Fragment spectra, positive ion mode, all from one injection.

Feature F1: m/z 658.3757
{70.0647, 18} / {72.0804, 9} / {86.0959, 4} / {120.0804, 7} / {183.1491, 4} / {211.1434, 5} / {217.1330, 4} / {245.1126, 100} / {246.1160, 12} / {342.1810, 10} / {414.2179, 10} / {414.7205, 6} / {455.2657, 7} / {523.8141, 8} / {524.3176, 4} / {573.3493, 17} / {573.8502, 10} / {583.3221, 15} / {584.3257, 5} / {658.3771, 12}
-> Fragments with one fitting formula: 72.0804 C4H10N+, 70.0647 C4H8N+. Often a marker: 70.0647 (proline immonium); isomers are possible. It comes off at 7.6 min.

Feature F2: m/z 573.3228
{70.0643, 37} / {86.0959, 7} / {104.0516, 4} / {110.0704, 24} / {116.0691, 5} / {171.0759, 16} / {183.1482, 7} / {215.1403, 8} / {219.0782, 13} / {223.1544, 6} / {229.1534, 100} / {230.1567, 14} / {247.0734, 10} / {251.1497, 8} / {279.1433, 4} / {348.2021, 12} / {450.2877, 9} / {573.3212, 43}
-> Fragments with one fitting formula: 116.0691 C5H10NO2+, 86.0959 C5H12N+, 70.0643 C4H8N+. Often a marker: 70.0643 (proline immonium); isomers are possible. It comes off at 7.5 min.

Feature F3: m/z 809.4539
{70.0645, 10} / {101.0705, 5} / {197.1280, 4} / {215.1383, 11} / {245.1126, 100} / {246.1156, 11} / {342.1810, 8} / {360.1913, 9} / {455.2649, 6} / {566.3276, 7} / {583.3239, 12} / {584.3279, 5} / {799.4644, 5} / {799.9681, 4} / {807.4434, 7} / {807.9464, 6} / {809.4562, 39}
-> Fragments with one fitting formula: 101.0705 C4H9N2O+, 70.0645 C4H8N+. It comes off at 7.6 min.

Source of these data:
Source: Burkholderia
Acquired on: impact
Medium: LB
Time: 24 h
Extract: solid-phase extraction
Dataset: Burkholderia trimethoprim LB
